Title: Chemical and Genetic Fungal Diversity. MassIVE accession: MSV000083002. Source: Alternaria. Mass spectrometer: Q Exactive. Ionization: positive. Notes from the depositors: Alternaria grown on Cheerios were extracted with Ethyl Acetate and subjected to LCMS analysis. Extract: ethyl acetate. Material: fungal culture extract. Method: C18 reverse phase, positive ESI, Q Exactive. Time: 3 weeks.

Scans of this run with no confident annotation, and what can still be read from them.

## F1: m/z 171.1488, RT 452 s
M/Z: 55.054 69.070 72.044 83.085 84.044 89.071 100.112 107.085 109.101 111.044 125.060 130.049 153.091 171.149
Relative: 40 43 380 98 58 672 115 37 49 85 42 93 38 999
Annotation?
Tentatively 3-Cyclohexyl-1,1-dimethylurea, CN(C)C(=O)NC1CCCCC1 (C9H18N2O, [M+H]+). Confidence 0.60.
Annotated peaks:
55.054 C4H7+ (C5H12N2O lost)
69.070 C5H9+ (C4H10N2O lost)
72.044 C3H6NO+ (C6H13N lost)
83.085 C6H11+ (C3H8N2O lost)
84.044 C4H6NO+ (C5H13N lost)
89.071 C3H9N2O+ (C6H10 lost)
100.112 C6H14N+ (C3H5NO lost)
107.085 C8H11+ (CH8N2O lost)
109.101 C8H13+ (CH6N2O lost)
171.149 precursor
Ranked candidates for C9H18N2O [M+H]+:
3-Cyclohexyl-1,1-dimethylurea, CN(C)C(=O)NC1CCCCC1 (60%)
something else (40%)

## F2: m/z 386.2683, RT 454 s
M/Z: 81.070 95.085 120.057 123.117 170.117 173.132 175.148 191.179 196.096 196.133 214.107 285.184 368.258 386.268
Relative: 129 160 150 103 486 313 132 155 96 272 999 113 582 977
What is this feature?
Ion C24H36NO3+, likely [M+H]+ of C24H35NO3; structure open. Confidence 0.79.
Annotated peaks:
81.070 C6H9+
95.085 C7H11+
120.057 C8H8O+•
123.117 C9H15+
170.117 C9H16NO2+
173.132 C13H17+
175.148 C13H19+
191.179 C14H23+ (C10H13NO3 lost)
196.096 C10H14NO3+ (C14H22 lost)
196.133 C11H18NO2+ (C13H18O lost)
285.184 C19H25O2+ (C5H11NO lost)
368.258 C24H34NO2+ (H2O lost)
386.268 precursor

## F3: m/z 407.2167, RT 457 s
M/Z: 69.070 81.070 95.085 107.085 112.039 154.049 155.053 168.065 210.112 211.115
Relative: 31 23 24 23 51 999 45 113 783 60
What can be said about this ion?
Low-mass fragments fit 168.065 C8H10NO3+, 154.049 C7H8NO3+, 112.039 C5H6NO2+. Tentative formulas, best first: C21H31N2O6+, score 0.44.

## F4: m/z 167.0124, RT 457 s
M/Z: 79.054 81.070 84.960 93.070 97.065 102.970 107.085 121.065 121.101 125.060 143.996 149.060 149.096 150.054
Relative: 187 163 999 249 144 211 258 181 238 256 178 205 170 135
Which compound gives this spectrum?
Reads as calcium adduct ion (CaC5H7N2O2+). Confidence 0.54.

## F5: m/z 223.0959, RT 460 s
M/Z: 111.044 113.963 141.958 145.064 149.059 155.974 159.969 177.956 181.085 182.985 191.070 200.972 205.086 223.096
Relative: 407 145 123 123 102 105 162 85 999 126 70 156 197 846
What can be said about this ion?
Ion C12H15O4+, likely [M+H]+ of C12H14O4; structure open. Confidence 0.89.
Annotated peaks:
111.044 C6H7O2+ (C6H8O2 lost)
145.064 C10H9O+ (C2H6O3 lost)
149.059 C9H9O2+ (C3H6O2 lost)
181.085 C10H13O3+ (C2H2O lost)
191.070 C11H11O3+ (CH4O lost)
205.086 C12H13O3+ (H2O lost)
223.096 precursor

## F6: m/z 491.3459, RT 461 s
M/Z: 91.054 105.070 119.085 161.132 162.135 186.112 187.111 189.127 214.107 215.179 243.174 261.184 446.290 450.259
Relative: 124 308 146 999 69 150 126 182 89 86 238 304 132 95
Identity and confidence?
Tentative formulas, best first: C28H47N2O5+, score 0.51. If C28H47N2O5+: fragments: 446.290 C26H40NO5+, 261.184 C17H25O2+, 243.174 C17H23O+, 215.179 C16H23+, 214.107 C10H16NO4+, 189.127 C13H17O+, 187.111 C13H15O+, 186.112 C9H16NO3+, 161.132 C12H17+, 119.085 C9H11+, 105.070 C8H9+, 91.054 C7H7+.

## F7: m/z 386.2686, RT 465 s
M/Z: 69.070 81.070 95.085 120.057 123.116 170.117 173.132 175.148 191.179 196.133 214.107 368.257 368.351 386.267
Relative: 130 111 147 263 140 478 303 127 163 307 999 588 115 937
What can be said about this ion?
Ion C24H36NO3+, likely [M+H]+ of C24H35NO3; structure open. Confidence 0.89.
Annotated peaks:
69.070 C5H9+
81.070 C6H9+
95.085 C7H11+
120.057 C8H8O+•
123.116 C9H15+
170.117 C9H16NO2+
173.132 C13H17+
175.148 C13H19+
191.179 C14H23+ (C10H13NO3 lost)
196.133 C11H18NO2+ (C13H18O lost)
368.257 C24H34NO2+ (H2O lost)
386.267 precursor

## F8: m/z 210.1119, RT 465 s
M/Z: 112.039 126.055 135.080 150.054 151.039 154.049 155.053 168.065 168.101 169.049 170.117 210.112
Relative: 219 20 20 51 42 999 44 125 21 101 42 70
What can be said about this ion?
Ion C11H16NO3+, likely [M+H]+ of C11H15NO3; structure open. Confidence 0.87.
Annotated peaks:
112.039 C5H6NO2+ (C6H10O lost)
150.054 C8H8NO2+ (C3H8O lost)
151.039 C8H7O3+ (C3H9N lost)
154.049 C7H8NO3+ (C4H8 lost)
168.065 C8H10NO3+ (C3H6 lost)
210.112 precursor

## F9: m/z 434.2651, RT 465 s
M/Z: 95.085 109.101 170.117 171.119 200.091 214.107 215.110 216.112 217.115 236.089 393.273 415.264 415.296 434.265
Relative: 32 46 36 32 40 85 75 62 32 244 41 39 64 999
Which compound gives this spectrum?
Composition C26H37NNaO3+; not identified further. Another ion of the same compound would help confirm this.

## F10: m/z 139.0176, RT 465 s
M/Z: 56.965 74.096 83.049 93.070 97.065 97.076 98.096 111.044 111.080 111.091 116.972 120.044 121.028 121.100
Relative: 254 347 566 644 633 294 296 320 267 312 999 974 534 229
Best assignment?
No confident match or formula.

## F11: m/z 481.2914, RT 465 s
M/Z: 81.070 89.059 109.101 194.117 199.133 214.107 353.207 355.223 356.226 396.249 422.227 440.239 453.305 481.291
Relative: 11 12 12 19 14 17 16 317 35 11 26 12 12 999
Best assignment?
Ion C28H42NaO5+, likely [M+Na]+ of C28H42O5; structure open. Confidence 0.80.
Annotated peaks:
199.133 C11H19O3+
353.207 C21H30NaO3+ (C7H12O2 lost)
355.223 C21H32NaO3+ (C7H10O2 lost)
481.291 precursor
Ranked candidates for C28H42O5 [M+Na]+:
Chaxine B, CC(C)C(C)C=CC(C)C1CCC2C(=CC(=O)OC3(C)CCC(O)CC3=O)C(=O)CCC21C (30%)
CC(C)C(C)C=CC(C)C1CCC2C(=CC(=O)OC3CCC(C)(O)C(=O)C3)C(=O)CCC21C (5%)
something else (65%)

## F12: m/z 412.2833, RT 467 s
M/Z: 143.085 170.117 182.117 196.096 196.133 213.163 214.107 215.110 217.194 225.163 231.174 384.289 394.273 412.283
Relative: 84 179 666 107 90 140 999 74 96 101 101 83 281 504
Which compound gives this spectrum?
Composition C26H38NO3+; not identified further. Likely class: Prenol lipids. Confidence 0.99.
Annotated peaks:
143.085 C11H11+
170.117 C9H16NO2+
182.117 C10H16NO2+
196.096 C10H14NO3+
196.133 C11H18NO2+
213.163 C16H21+ (C10H17NO3 lost)
217.194 C16H25+ (C10H13NO3 lost)
225.163 C17H21+ (C9H17NO3 lost)
231.174 C16H23O+ (C10H15NO2 lost)
384.289 C25H38NO2+ (CO lost)
394.273 C26H36NO2+ (H2O lost)
412.283 precursor

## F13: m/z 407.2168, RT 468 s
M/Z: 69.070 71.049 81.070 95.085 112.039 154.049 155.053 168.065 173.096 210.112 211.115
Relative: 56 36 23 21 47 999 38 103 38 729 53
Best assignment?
Tentative formulas, best first: C21H31N2O6+, score 0.62. If C21H31N2O6+: fragments: 210.112 C11H16NO3+, 168.065 C8H10NO3+, 154.049 C7H8NO3+, 112.039 C5H6NO2+, 69.070 C5H9+.

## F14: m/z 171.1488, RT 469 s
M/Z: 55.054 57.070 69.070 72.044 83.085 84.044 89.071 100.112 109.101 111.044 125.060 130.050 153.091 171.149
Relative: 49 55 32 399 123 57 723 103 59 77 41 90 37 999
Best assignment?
Tentatively 3-Cyclohexyl-1,1-dimethylurea, CN(C)C(=O)NC1CCCCC1 (C9H18N2O, [M+H]+). Confidence 0.62.
Annotated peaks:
55.054 C4H7+ (C5H12N2O lost)
57.070 C4H9+ (C5H10N2O lost)
69.070 C5H9+ (C4H10N2O lost)
72.044 C3H6NO+ (C6H13N lost)
83.085 C6H11+ (C3H8N2O lost)
84.044 C4H6NO+ (C5H13N lost)
89.071 C3H9N2O+ (C6H10 lost)
100.112 C6H14N+ (C3H5NO lost)
109.101 C8H13+ (CH6N2O lost)
171.149 precursor
Ranked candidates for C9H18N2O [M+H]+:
3-Cyclohexyl-1,1-dimethylurea, CN(C)C(=O)NC1CCCCC1 (62%)
something else (38%)

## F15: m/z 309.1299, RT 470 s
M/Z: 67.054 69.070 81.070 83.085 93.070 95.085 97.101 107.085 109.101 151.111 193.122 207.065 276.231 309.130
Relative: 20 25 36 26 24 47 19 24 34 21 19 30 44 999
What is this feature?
Ion C14H22NaO6+, likely [M+Na]+ of C14H22O6; structure open. Confidence 0.71.
Annotated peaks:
67.054 C5H7+
69.070 C5H9+
81.070 C6H9+
83.085 C6H11+
93.070 C7H9+
95.085 C7H11+
97.101 C7H13+
107.085 C8H11+
109.101 C8H13+
151.111 C10H15O+ (C4H7NaO5 lost)
193.122 C12H17O2+ (C2H5NaO4 lost)
207.065 C11H11O4+ (C3H11NaO2 lost)
309.130 precursor

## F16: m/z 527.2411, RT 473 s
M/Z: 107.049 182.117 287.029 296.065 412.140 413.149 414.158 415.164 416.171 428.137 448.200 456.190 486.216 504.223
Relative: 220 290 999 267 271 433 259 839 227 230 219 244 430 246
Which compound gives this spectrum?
Low-mass fragments fit 107.049 C7H7O+. Tentative formulas, best first: C25H39N2O8S+, score 0.13.

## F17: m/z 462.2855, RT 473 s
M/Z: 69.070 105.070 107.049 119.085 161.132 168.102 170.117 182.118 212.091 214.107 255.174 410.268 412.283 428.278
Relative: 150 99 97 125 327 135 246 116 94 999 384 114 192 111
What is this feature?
Ion C26H40NO6+, likely [M+H]+ of C26H39NO6; structure open. This scan alone may not settle the call. Confidence 0.80.
Annotated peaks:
69.070 C5H9+
105.070 C8H9+
107.049 C7H7O+
119.085 C9H11+
161.132 C12H17+
168.102 C9H14NO2+
170.117 C9H16NO2+
182.118 C10H16NO2+
212.091 C10H14NO4+
214.107 C10H16NO4+
255.174 C18H23O+

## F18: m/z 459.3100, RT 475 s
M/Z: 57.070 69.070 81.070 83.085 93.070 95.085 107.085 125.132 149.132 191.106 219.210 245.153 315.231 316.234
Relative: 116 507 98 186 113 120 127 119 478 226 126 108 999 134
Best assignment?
Tentatively Chaxine B, CC(C)C(C)C=CC(C)C1CCC2C(=CC(=O)OC3(C)CCC(O)CC3=O)C(=O)CCC21C or a related isomer (C28H42O5, [M+H]+). Likely class: Prenol lipids. Confidence 0.51.
Annotated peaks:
57.070 C4H9+
69.070 C5H9+
81.070 C6H9+
83.085 C6H11+
93.070 C7H9+
95.085 C7H11+
107.085 C8H11+
125.132 C9H17+
149.132 C11H17+
191.106 C12H15O2+
219.210 C16H27+
245.153 C16H21O2+
315.231 C21H31O2+ (C7H12O3 lost)
Ranked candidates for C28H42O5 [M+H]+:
Chaxine B, CC(C)C(C)C=CC(C)C1CCC2C(=CC(=O)OC3(C)CCC(O)CC3=O)C(=O)CCC21C (41%)
CC(C)C(C)C=CC(C)C1CCC2C(=CC(=O)OC3CCC(C)(O)C(=O)C3)C(=O)CCC21C (16%)
something else (43%)

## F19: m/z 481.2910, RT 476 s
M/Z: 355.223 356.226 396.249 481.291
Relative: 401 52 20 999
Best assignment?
Ion C28H42NaO5+, likely [M+Na]+ of C28H42O5; structure open. Likely class: Prenol lipids. Confidence 0.84.
Annotated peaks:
355.223 C21H32NaO3+ (C7H10O2 lost)
481.291 precursor
Ranked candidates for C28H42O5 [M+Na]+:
Chaxine B, CC(C)C(C)C=CC(C)C1CCC2C(=CC(=O)OC3(C)CCC(O)CC3=O)C(=O)CCC21C (30%)
CC(C)C(C)C=CC(C)C1CCC2C(=CC(=O)OC3CCC(C)(O)C(=O)C3)C(=O)CCC21C (5%)
something else (65%)

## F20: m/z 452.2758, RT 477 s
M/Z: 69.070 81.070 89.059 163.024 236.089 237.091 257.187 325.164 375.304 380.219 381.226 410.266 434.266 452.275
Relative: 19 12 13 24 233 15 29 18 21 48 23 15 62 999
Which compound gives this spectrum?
Ion C26H39NNaO4+, likely [M+Na]+ of C26H39NO4; structure open. Confidence 0.74.
Annotated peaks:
69.070 C5H9+
81.070 C6H9+
163.024 C6H6NNaO3+•
236.089 C10H15NNaO4+
257.187 C16H26NaO+ (C10H13NO3 lost)
380.219 C22H31NNaO3+ (C4H8O lost)
381.226 C22H32NNaO3+•
410.266 C24H37NNaO3+ (C2H2O lost)
434.266 C26H37NNaO3+ (H2O lost)
452.275 precursor

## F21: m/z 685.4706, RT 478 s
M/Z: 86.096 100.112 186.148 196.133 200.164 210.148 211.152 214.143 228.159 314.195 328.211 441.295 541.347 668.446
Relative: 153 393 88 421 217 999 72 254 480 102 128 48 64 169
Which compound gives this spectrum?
Ion C35H65N4O9+, likely [M+NH4]+ of C35H61N3O9; structure open. Likely class: Peptidomimetics. Confidence 1.00.
Annotated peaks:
86.096 C5H12N+
100.112 C6H14N+
186.148 C10H20NO2+
196.133 C11H18NO2+
200.164 C11H22NO2+
210.148 C12H20NO2+
214.143 C11H20NO3+
228.159 C12H22NO3+
314.195 C16H28NO5+
328.211 C17H30NO5+
441.295 C23H41N2O6+
541.347 C28H49N2O8+ (C7H16N2O lost)
668.446 C35H62N3O9+ (NH3 lost)
Ranked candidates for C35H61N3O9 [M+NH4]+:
Enniatin A1, CCC(C)C1C(=O)OC(C(C)C)C(=O)N(C)C(C(C)CC)C(=O)OC(C(C)C)C(=O)N(C)C(C(C)C)C(=O)OC(C(C)C)C(=O)N1C (10%)
CCC(C)C1C(=O)OC(C(C)C)C(=O)N(C)C(CC(C)C)C(=O)OC(C(C)C)C(=O)N(C)C(C(C)C)C(=O)OC(C(C)C)C(=O)N1C (3%)
something else (87%)

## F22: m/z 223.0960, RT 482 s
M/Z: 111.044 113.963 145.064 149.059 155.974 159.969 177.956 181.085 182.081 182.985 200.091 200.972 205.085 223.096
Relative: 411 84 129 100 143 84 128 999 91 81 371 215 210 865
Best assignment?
Ion C12H15O4+, likely [M+H]+ of C12H14O4; structure open. Confidence 0.82.
Annotated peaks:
111.044 C6H7O2+ (C6H8O2 lost)
145.064 C10H9O+ (C2H6O3 lost)
149.059 C9H9O2+ (C3H6O2 lost)
181.085 C10H13O3+ (C2H2O lost)
205.085 C12H13O3+ (H2O lost)
223.096 precursor

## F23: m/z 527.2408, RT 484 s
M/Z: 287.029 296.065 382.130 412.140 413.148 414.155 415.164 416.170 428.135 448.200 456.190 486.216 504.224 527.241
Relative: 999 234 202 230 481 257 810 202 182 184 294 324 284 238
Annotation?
Unknown.

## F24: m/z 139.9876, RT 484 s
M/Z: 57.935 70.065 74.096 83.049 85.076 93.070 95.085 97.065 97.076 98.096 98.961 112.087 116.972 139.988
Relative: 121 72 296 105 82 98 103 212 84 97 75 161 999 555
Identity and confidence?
Reads as inorganic or metal-containing ion. This scan alone may not settle the call. Confidence 0.78.

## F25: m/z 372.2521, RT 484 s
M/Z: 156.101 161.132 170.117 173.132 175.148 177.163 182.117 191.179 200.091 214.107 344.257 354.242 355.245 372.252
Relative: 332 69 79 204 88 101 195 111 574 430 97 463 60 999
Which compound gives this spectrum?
Ion C23H34NO3+, likely [M+H]+ of C23H33NO3; structure open. This scan alone may not settle the call. Confidence 0.87.
Annotated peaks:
156.101 C8H14NO2+
161.132 C12H17+
170.117 C9H16NO2+
173.132 C13H17+ (C10H17NO3 lost)
175.148 C13H19+ (C10H15NO3 lost)
177.163 C13H21+ (C10H13NO3 lost)
182.117 C10H16NO2+ (C13H18O lost)
191.179 C14H23+ (C9H11NO3 lost)
344.257 C22H34NO2+ (CO lost)
354.242 C23H32NO2+ (H2O lost)
372.252 precursor

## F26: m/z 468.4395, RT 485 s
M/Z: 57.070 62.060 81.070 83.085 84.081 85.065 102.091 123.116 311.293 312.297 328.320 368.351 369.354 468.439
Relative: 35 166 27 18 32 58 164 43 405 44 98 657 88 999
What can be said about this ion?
Likely CCCCCCCCCCCCCCCCCC(=O)OCCN1C(C)(C)CC(O)CC1(C)C or a close isomer (C29H57NO3, [M+H]+). Likely class: Fatty Acyls. Confidence 0.71.
Annotated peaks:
57.070 C4H9+
62.060 C2H8NO+
81.070 C6H9+
84.081 C5H10N+
85.065 C5H9O+
102.091 C5H12NO+
123.116 C9H15+
311.293 C20H39O2+ (C9H19NO lost)
328.320 C20H42NO2+ (C9H16O lost)
368.351 C23H46NO2+ (C6H12O lost)
468.439 precursor
Ranked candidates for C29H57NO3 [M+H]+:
CCCCCCCCCCCCCCCCCC(=O)OCCN1C(C)(C)CC(O)CC1(C)C (71%)
something else (29%)

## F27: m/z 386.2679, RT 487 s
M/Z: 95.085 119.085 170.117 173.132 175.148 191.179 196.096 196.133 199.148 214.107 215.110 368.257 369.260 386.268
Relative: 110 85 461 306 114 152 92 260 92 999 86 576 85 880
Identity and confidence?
Ion C24H36NO3+, likely [M+H]+ of C24H35NO3; structure open. Confidence 0.90.
Annotated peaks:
95.085 C7H11+
119.085 C9H11+
170.117 C9H16NO2+
173.132 C13H17+
175.148 C13H19+
191.179 C14H23+ (C10H13NO3 lost)
196.096 C10H14NO3+ (C14H22 lost)
196.133 C11H18NO2+ (C13H18O lost)
199.148 C15H19+ (C9H17NO3 lost)
368.257 C24H34NO2+ (H2O lost)
386.268 precursor

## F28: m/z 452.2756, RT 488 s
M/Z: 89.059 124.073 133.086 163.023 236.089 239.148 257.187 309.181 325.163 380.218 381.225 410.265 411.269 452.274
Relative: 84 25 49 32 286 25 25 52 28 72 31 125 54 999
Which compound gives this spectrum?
Ion C26H39NNaO4+, likely [M+Na]+ of C26H39NO4; structure open. Confidence 0.77.
Annotated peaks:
124.073 C5H11NNaO+
163.023 C6H6NNaO3+•
236.089 C10H15NNaO4+
257.187 C16H26NaO+ (C10H13NO3 lost)
309.181 C19H26NaO2+ (C7H13NO2 lost)
380.218 C22H31NNaO3+ (C4H8O lost)
381.225 C22H32NNaO3+•
410.265 C24H37NNaO3+ (C2H2O lost)
452.274 precursor

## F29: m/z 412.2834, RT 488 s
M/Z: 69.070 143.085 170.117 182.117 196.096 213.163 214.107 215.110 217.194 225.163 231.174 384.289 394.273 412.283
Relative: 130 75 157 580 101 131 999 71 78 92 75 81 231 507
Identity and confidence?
Composition C26H38NO3+; not identified further. Confidence 0.99.
Annotated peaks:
69.070 C5H9+
143.085 C11H11+
170.117 C9H16NO2+
182.117 C10H16NO2+
196.096 C10H14NO3+
213.163 C16H21+ (C10H17NO3 lost)
217.194 C16H25+ (C10H13NO3 lost)
225.163 C17H21+ (C9H17NO3 lost)
231.174 C16H23O+ (C10H15NO2 lost)
384.289 C25H38NO2+ (CO lost)
394.273 C26H36NO2+ (H2O lost)
412.283 precursor
